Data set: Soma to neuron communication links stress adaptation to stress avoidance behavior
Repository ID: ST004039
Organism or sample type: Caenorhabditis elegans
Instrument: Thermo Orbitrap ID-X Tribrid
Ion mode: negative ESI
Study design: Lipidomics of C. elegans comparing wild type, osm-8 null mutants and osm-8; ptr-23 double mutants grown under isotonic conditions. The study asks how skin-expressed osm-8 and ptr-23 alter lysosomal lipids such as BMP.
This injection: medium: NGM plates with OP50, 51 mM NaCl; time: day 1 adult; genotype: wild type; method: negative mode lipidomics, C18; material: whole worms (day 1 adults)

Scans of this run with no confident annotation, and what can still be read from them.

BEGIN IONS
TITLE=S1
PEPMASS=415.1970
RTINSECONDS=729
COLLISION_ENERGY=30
59.0139 100 C2H3O2-
73.0492 12
87.0087 31 C3H3O3-
143.0713 16 C7H11O3-
193.9096 12
201.7751 12
202.9704 14
358.7245 14
END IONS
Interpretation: Best ion formula, uncertain: C20H31O9-. The spectrum may be mixed.

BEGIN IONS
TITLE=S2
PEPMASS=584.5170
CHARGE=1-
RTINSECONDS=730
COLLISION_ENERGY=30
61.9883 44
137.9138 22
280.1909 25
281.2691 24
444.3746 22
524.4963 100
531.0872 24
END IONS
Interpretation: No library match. Tentative formulas, best first: C35H71NO3P- 0.12. Precursor loses C2H4O2 to 524.4963.

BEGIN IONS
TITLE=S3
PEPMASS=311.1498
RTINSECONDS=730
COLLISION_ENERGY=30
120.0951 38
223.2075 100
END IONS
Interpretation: Best ion formula, uncertain: C16H23O6-. Another ion of the same compound would help confirm this. The spectrum may be mixed.

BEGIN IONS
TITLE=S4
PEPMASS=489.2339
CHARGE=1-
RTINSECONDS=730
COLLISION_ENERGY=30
57.9003 36
59.0140 100 C2H3O2-
87.0088 43 C3H3O3-
96.9634 41
421.0050 36
END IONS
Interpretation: Best ion formula, uncertain: C23H37O11-. A better scan would help confirm this. The spectrum may be mixed.

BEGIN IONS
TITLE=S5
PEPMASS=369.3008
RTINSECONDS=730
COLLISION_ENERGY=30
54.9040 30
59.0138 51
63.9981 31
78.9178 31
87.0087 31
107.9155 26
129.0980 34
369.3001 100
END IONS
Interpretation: Best ion formula, uncertain: C22H41O4-. The spectrum may be mixed.

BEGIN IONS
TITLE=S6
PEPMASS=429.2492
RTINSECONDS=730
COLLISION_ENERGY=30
59.0139 100 C2H3O2-
138.1775 28
143.0719 31 C7H11O3-
429.2473 42 C22H37O8- (precursor)
END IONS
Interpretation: Best ion formula, uncertain: C22H37O8-. The spectrum may be mixed.

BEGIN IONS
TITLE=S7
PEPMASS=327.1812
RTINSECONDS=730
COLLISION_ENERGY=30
59.0139 100 C2H3O2-
221.1608 37
END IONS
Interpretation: The ion is C17H27O6-. A better scan would help confirm this. The spectrum may be mixed.

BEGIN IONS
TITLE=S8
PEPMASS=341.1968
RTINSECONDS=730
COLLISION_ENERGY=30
59.0137 100 C2H3O2-
87.0086 66 C3H3O3-
100.9046 49
END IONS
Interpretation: Best ion formula, uncertain: C18H29O6-. The spectrum may be mixed.

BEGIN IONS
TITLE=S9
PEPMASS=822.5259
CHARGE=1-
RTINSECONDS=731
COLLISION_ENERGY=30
152.9956 5
218.0007 4
279.2329 100 C18H31O2-
280.2368 6
281.2481 36 C18H33O2-
297.2795 5 C19H37O2-
637.9792 4
740.5220 20
END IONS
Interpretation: Best ion formula, uncertain: C43H78NNaO10P-. Another ion of the same compound would help confirm this.

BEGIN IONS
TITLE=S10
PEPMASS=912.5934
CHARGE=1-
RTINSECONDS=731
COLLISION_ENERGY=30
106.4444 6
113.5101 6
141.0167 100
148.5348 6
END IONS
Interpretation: Best ion formula, uncertain: C49H87NO12P-. Another ion of the same compound would help confirm this. Some main peaks are unassigned, so the spectrum may be mixed.

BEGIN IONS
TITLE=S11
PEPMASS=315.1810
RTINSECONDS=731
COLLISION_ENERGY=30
59.0139 100 C2H3O2-
87.0087 28 C3H3O3-
102.0529 10
110.1015 11
140.0879 15
149.8244 11
228.0421 15
285.1536 12
315.1819 23 C16H27O6- (precursor)
END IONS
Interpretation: Best ion formula, uncertain: C16H27O6-. The spectrum may be mixed.

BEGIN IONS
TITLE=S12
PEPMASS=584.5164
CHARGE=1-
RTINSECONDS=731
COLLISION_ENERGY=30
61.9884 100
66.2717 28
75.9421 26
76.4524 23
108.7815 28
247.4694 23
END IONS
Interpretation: Best ion formula, uncertain: C35H68NO5-. The selected precursor is its M+2 isotope peak.

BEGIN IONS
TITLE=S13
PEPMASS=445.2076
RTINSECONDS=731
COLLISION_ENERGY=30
59.0139 100 C2H3O2-
86.0578 18
89.9942 18
113.0610 23 C6H9O2-
END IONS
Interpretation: Best ion formula, uncertain: C21H33O10-. A better scan would help confirm this. The spectrum may be mixed.

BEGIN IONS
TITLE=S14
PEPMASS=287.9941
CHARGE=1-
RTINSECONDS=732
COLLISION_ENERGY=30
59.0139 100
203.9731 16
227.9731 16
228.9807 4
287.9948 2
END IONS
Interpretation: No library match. Tentative formulas, best first: C8H8N3O5P2- 0.67. Top candidate: [M-H]- of C8H9N3O5P2. Under C8H8N3O5P2-: peaks explained: 227.9731 C6H4N3O3P2-, 203.9731 C4H4N3O3P2-, 59.0139 C2H3O2-. Precursor loses C2H4O2 to 227.9731.

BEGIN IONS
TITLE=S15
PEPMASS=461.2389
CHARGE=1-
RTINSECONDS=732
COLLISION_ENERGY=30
51.0194 14
57.0348 18 C3H5O-
59.0138 100 C2H3O2-
68.0938 14
70.0656 16
87.0087 17 C3H3O3-
97.0662 24 C6H9O-
113.0611 25 C6H9O2-
216.0956 16
360.9070 14
END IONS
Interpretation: Best ion formula, uncertain: C22H37O10-. The spectrum may be mixed.

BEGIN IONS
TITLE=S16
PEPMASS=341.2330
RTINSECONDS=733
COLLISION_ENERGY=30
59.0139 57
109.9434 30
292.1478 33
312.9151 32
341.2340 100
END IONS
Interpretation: Best ion formula, uncertain: C19H33O5-. The spectrum may be mixed.

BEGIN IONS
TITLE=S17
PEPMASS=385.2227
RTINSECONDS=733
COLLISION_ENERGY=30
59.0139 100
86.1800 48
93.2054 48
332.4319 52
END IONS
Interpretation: Best ion formula, uncertain: C20H33O7-. A better scan would help confirm this. The spectrum may be mixed.

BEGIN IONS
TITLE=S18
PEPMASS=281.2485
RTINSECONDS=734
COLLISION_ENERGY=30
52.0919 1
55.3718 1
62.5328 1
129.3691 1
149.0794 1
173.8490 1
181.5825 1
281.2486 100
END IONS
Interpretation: The ion is C18H33O2-. May be an in-source fragment.

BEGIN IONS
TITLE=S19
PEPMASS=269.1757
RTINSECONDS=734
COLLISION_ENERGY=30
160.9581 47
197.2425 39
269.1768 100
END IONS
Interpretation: Best ion formula, uncertain: C15H25O4-. A better scan would help confirm this. The spectrum may be mixed.

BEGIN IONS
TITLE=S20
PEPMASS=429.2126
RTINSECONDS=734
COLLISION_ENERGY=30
59.0139 100 C2H3O2-
61.8990 26
87.0087 36 C3H3O3-
97.0660 31 C6H9O-
117.0760 23
119.0315 22
296.9935 26
END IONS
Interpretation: Best ion formula, uncertain: C21H33O9-. The spectrum may be mixed.

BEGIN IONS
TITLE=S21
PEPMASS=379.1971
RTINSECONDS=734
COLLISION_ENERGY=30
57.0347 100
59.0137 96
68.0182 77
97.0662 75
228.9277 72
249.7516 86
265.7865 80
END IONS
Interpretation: Best ion formula, uncertain: C17H31O9-. A better scan would help confirm this. Some main peaks are unassigned, so the spectrum may be mixed.

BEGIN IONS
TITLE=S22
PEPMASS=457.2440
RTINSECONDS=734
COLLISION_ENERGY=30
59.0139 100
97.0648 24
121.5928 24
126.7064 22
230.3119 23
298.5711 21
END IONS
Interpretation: Best ion formula, uncertain: C23H37O9-. A better scan would help confirm this. The spectrum may be mixed.
